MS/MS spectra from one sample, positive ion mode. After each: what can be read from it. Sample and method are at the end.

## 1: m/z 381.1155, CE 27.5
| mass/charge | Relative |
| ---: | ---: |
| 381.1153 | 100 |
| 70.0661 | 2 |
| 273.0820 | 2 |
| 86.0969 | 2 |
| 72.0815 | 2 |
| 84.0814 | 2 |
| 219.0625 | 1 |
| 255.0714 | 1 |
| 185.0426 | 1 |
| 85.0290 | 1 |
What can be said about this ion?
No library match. Formula: undetermined. Losses from the precursor: C6H10O5 to 219.0625. Small ions: 86.0969 C5H12N+, 85.0290 C4H5O2+, 84.0814 C5H10N+.

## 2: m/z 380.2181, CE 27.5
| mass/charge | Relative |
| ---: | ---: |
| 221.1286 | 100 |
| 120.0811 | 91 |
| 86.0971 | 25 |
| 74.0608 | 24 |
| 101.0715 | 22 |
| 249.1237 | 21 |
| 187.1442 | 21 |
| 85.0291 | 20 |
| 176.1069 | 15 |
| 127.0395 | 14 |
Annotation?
C19H30N3O5+; most likely C19H29N3O5 as [M+H]+. No structure assigned. Likely class: Polypeptides. (p = 0.94).
Assigned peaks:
249.1237 C13H17N2O3+
221.1286 C12H17N2O2+
187.1442 C9H19N2O2+
176.1069 C11H14NO+
127.0395 C6H7O3+
120.0811 C8H10N+
101.0715 C4H9N2O+
86.0971 C5H12N+
85.0291 C4H5O2+
74.0608 C3H8NO+
Possible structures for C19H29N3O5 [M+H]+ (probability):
Thr-Phe-Ile, CCC(C)C(NC(=O)C(Cc1ccccc1)NC(=O)C(N)C(C)O)C(=O)O 16%
Thr-Phe-Leu, CC(C)CC(NC(=O)C(Cc1ccccc1)NC(=O)C(N)C(C)O)C(=O)O 5%
something else 79%

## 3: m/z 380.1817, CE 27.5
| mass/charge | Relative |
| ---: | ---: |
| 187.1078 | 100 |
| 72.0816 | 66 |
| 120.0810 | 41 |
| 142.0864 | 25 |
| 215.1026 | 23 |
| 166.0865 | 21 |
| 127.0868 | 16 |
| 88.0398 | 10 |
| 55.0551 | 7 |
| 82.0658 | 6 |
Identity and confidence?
Tentatively Asp-Val-Phe, CC(C)C(NC(=O)C(N)CC(=O)O)C(=O)NC(Cc1ccccc1)C(=O)O or a related isomer (C18H25N3O6, [M+H]+). Likely class: Polypeptides. (p = 0.66).
Assigned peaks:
215.1026 C9H15N2O4+
187.1078 C8H15N2O3+
166.0865 C9H12NO2+
142.0864 C7H12NO2+
127.0868 C6H11N2O+
120.0810 C8H10N+
88.0398 C3H6NO2+
82.0658 C5H8N+
72.0816 C4H10N+
55.0551 C4H7+
Possible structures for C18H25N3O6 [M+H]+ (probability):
Asp-Val-Phe, CC(C)C(NC(=O)C(N)CC(=O)O)C(=O)NC(Cc1ccccc1)C(=O)O 66%
something else 34%

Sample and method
Source given for the study: Taraxacum mongolicum
Acquired on: Q Exactive
Study: Reference metabolome of Taraxacum mongolicum, several tissues, redundant spectra removed
